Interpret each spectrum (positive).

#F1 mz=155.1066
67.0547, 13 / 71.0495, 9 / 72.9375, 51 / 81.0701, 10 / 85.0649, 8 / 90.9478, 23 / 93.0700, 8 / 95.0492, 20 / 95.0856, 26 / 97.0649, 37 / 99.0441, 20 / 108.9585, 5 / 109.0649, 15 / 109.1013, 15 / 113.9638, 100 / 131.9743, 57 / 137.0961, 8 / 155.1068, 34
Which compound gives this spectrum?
C9H15O2+; most likely C9H14O2 as [M+H]+. No structure assigned. Some main peaks are unassigned, so the spectrum may be mixed. RT = 37 s

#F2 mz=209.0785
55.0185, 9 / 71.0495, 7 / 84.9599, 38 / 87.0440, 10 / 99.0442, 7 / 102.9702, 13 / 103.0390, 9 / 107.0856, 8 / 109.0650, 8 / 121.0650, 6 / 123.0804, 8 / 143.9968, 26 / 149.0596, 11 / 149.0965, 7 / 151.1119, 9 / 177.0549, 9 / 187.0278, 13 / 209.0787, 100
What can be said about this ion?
Ion formula C9H14NaO4+; adduct and structure open. Another ion of the same compound would help confirm this. RT = 38 s

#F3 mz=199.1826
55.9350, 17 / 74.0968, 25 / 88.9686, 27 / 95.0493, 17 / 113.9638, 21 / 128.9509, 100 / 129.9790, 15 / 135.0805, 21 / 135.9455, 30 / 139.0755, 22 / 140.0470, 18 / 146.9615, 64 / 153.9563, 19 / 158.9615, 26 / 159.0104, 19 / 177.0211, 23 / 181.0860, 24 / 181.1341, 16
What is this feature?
Fragments with one fitting formula: 74.0968 C4H12N+. RT = 32 s

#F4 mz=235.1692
57.0705, 15 C4H9+ (loss of C11H14O2) / 58.0784, 3 / 67.0545, 4 C5H7+ (loss of C10H16O2) / 81.0701, 3 C6H9+ (loss of C9H14O2) / 88.0216, 6 / 95.0857, 6 C7H11+ (loss of C8H12O2) / 135.0814, 3 C9H11O+ (loss of C6H12O) / 179.1071, 19 C11H15O2+ (loss of C4H8) / 235.1695, 100 C15H23O2+ precursor
Best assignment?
[M+H]+ of C15H22O2; a weak lead is 3,5-Ditert-butyl-4-hydroxybenzaldehyde, CC(C)(C)c1cc(C=O)cc(C(C)(C)C)c1O or something close to it. Confidence 0.55. RT = 18 s.
Ranked candidates for C15H22O2 [M+H]+: 3,5-Ditert-butyl-4-hydroxybenzaldehyde, CC(C)(C)c1cc(C=O)cc(C(C)(C)C)c1O, p=42%; 3,5-Di-tert-butylsalicylaldehyde, CC(C)(C)c1cc(C=O)c(O)c(C(C)(C)C)c1, p=6%; none of these, p=52%

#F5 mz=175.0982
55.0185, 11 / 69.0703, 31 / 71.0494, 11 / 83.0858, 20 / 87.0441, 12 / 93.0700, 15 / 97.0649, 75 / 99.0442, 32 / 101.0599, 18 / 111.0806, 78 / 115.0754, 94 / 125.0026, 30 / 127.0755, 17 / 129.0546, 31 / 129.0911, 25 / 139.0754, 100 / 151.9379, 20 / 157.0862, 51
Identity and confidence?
Fragments with one fitting formula: 157.0862 C8H13O3+, 101.0599 C5H9O2+, 99.0442 C5H7O2+, 97.0649 C6H9O+, 87.0441 C4H7O2+, 83.0858 C6H11+, 71.0494 C4H7O+, 69.0703 C5H9+, 55.0185 C3H3O+. RT = 33 s

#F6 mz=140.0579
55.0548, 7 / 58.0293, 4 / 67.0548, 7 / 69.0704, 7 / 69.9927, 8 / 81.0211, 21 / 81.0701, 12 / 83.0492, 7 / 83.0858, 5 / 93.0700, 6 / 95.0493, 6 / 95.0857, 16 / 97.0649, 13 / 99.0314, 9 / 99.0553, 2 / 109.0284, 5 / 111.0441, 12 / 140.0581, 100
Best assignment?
Fragments with one fitting formula: 99.0553 C4H7N2O+, 95.0493 C6H7O+, 67.0548 C5H7+. RT = 14 s

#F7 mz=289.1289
60.0562, 9 / 84.9598, 2 / 90.9768, 2 / 174.0913, 3 / 201.0437, 2 / 210.9205, 2 / 212.0709, 17 C13H10NO2+ (loss of CH7N3O) / 230.0814, 66 C13H12NO3+ (loss of CH5N3) / 231.0854, 3 / 237.9080, 2 / 248.9011, 3 / 266.9106, 2 / 271.1191, 4 C14H15N4O2+ (loss of H2O) / 289.1292, 100 C14H17N4O3+ precursor
Identity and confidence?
Best ion formula, uncertain: C14H17N4O3+. Confidence 0.63. RT = 38 s

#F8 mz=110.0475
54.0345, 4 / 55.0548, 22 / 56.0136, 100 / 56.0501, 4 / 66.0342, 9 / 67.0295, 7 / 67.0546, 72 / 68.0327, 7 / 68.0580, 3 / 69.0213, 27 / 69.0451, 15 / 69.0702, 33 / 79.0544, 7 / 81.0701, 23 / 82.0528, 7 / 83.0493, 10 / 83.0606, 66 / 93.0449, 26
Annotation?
Fragments with one fitting formula: 93.0449 C5H5N2+, 69.0451 C3H5N2+, 67.0295 C3H3N2+, 66.0342 C4H4N+, 56.0136 C2H2NO+. RT = 30 s

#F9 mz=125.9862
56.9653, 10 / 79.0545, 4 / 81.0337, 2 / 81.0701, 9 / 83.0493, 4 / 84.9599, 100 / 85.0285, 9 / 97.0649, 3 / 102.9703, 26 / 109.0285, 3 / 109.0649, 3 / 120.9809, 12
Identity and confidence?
Reads as calcium adduct ion (CaC3H4NO2+). Confidence 0.65. RT = 35 s

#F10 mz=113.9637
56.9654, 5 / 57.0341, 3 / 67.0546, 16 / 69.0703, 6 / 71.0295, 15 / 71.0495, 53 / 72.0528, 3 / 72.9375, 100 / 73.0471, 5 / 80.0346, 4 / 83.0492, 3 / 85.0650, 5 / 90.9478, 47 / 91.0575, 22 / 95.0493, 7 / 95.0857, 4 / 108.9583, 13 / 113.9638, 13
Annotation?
Unassigned. RT = 37 s

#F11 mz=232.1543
74.0605, 43 / 84.9599, 62 / 86.0968, 67 / 95.0492, 43 C6H7O+ (loss of C5H15NO3) / 97.0650, 92 C6H9O+ (loss of C5H13NO3) / 99.0441, 72 C5H7O2+ (loss of C6H15NO2) / 109.0650, 41 C7H9O+ (loss of C4H13NO3) / 137.0600, 53 C8H9O2+ (loss of C3H13NO2) / 151.0760, 41 C9H11O2+ (loss of C2H11NO2) / 155.0707, 43 C8H11O3+ (loss of C3H11NO) / 157.0500, 44 / 176.9388, 37 / 179.0703, 41 / 197.0806, 87 / 203.0594, 46 / 208.9557, 50 / 215.0593, 100 / 215.0904, 67
What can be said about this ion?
Ion formula C11H22NO4+; adduct and structure open. Confidence 0.93. RT = 38 s

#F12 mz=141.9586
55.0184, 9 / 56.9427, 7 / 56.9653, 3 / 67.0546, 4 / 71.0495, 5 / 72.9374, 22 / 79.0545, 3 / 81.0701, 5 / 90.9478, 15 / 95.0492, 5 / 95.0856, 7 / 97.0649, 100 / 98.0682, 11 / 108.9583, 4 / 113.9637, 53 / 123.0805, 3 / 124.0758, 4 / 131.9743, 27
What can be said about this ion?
Reads as iron adduct ion (FeC3H4NO2+). Confidence 0.97. RT = 35 s

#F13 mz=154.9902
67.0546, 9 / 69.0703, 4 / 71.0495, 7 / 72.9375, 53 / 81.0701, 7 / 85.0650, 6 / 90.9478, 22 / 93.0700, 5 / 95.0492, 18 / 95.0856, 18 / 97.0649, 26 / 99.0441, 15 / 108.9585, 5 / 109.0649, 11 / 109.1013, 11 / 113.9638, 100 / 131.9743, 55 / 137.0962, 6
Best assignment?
Reads as iron adduct ion (FeC4H7N2O+). Confidence 0.89. RT = 35 s

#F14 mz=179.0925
55.0184, 6 C3H3O+ (loss of C5H8N4) / 68.0497, 6 C4H6N+ (loss of C4H5N3O) / 81.0701, 2 / 88.0215, 2 / 95.0605, 31 C5H7N2+ (loss of C3H4N2O) / 95.0855, 6 / 105.0701, 3 / 109.1013, 5 / 119.0492, 7 / 123.1170, 2 / 133.1009, 4 / 137.0598, 2 / 137.0822, 100 C6H9N4+ (loss of C2H2O) / 147.0439, 16 / 161.0597, 3 / 161.0820, 5 C8H9N4+ (loss of H2O) / 161.0961, 3 / 179.0927, 18 C8H11N4O+ precursor
Annotation?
C8H11N4O+; most likely C8H10N4O as [M+H]+. No structure assigned. This scan alone may not settle the call. Confidence 0.76. RT = 31 s

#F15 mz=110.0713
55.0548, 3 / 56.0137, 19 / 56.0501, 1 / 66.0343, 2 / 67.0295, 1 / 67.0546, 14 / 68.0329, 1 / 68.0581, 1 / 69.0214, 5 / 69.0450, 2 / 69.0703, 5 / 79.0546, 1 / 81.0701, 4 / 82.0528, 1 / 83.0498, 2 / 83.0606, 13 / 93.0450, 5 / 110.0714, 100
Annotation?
C5H8N3+; most likely C5H7N3 as [M+H]+. No structure assigned. RT = 31 s

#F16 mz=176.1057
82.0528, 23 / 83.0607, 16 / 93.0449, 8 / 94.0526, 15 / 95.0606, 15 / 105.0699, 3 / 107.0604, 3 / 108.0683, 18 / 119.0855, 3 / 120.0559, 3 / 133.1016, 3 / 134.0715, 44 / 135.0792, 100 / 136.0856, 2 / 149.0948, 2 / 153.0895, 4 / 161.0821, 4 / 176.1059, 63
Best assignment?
Not annotated. RT = 28 s

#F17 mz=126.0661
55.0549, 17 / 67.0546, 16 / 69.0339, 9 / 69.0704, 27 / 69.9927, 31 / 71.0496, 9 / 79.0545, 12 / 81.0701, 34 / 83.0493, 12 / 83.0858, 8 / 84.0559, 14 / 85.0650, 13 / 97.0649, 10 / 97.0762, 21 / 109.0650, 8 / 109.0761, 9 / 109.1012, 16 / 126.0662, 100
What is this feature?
Ion formula C5H8N3O+; adduct and structure open. This scan alone may not settle the call. RT = 27 s

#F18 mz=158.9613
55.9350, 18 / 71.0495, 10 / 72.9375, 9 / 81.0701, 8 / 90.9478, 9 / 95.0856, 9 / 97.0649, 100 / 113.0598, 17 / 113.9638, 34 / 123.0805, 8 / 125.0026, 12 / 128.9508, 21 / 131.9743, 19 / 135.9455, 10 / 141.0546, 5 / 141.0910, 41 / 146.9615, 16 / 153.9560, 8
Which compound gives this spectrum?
Reads as inorganic or metal-containing ion. Confidence 0.80. RT = 36 s

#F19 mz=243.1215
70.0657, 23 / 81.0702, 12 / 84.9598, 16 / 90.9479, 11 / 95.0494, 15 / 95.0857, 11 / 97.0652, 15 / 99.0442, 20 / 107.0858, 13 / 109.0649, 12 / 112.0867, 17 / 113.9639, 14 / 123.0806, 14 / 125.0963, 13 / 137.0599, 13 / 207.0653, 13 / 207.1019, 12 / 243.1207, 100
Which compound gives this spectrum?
Fragments with one fitting formula: 112.0867 C5H10N3+, 107.0858 C8H11+, 99.0442 C5H7O2+, 97.0652 C6H9O+, 95.0857 C7H11+, 95.0494 C6H7O+, 81.0702 C6H9+, 70.0657 C4H8N+. Possible markers: 70.0657 (proline immonium). RT = 34 s

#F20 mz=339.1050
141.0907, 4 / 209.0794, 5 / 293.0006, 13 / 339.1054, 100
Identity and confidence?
Best ion formula, uncertain: C14H20NaO8+. RT = 37 s

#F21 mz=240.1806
89.0598, 54 C4H9O2+ (loss of C6H17NO3) / 107.0703, 6 C4H11O3+ (loss of C6H15NO2) / 133.0860, 32 / 151.0966, 6 C6H15O4+ (loss of C4H11NO) / 177.1125, 7 C8H17O4+ (loss of C2H9NO) / 179.0679, 3 / 181.0492, 2 / 195.1228, 100 C8H19O5+ (loss of C2H7N) / 196.1265, 2 / 217.0162, 3
What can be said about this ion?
[M+NH4]+ of C10H22O5, probably 3,6,9,12-Tetraoxatetradecan-1-ol, CCOCCOCCOCCOCCO. Confidence 0.73. RT = 34 s.
Ranked candidates for C10H22O5 [M+NH4]+: 3,6,9,12-Tetraoxatetradecan-1-ol, CCOCCOCCOCCOCCO, p=73%; none of these, p=27%

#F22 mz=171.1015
55.0548, 16 C4H7+ (loss of C5H8O3) / 72.0448, 22 / 81.0701, 19 C6H9+ (loss of C3H6O3) / 83.0493, 15 C5H7O+ (loss of C4H8O2) / 83.0858, 16 C6H11+ (loss of C3H4O3) / 88.9528, 14 / 89.0711, 38 / 95.0492, 25 C6H7O+ (loss of C3H8O2) / 107.9505, 18 / 111.0441, 20 C6H7O2+ (loss of C3H8O) / 111.0806, 28 C7H11O+ (loss of C2H4O2) / 113.0599, 13 C6H9O2+ (loss of C3H6O) / 125.0599, 26 C7H9O2+ (loss of C2H6O) / 125.9611, 22 / 130.9666, 45 / 139.0393, 17 / 148.9772, 100 / 153.0911, 29 C9H13O2+ (loss of H2O)
Best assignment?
C9H15O3+; most likely C9H14O3 as [M+H]+. No structure assigned. Confidence 0.97. RT = 34 s

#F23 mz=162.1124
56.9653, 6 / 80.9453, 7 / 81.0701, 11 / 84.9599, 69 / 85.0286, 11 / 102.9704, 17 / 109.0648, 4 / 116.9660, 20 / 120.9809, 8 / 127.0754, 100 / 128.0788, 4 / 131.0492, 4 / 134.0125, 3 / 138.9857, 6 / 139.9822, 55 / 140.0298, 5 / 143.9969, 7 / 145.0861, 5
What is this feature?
C7H16NO3+; most likely C7H12O3 as [M+NH4]+. No structure assigned. Some main peaks are unassigned, so the spectrum may be mixed. RT = 38 s

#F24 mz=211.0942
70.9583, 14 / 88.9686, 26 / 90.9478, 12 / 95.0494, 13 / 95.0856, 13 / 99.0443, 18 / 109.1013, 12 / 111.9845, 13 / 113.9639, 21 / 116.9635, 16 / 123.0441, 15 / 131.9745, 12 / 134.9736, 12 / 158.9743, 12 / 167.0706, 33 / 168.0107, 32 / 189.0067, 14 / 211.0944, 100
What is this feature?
Best ion formula, uncertain: C9H16NaO4+. Another ion of the same compound would help confirm this. RT = 33 s

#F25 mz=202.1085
82.9338, 4 / 83.0858, 5 / 97.9417, 5 / 108.9121, 5 / 161.0828, 100 C8H9N4+ (loss of C2H3N) / 179.0930, 65 / 187.7806, 5 / 202.1091, 10 C10H12N5+ precursor
What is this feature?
Ion formula C10H12N5+; adduct and structure open. This scan alone may not settle the call. Confidence 0.97. RT = 28 s

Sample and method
Organism: Homo sapiens
Mass spectrometer: Q Exactive
Sample: clinical group: healthy; extract: ethanol-water (9:1); material: arm skin; method: C18 positive ESI, Q Exactive
Data set: Amerindians UrbanizationGradient
Repository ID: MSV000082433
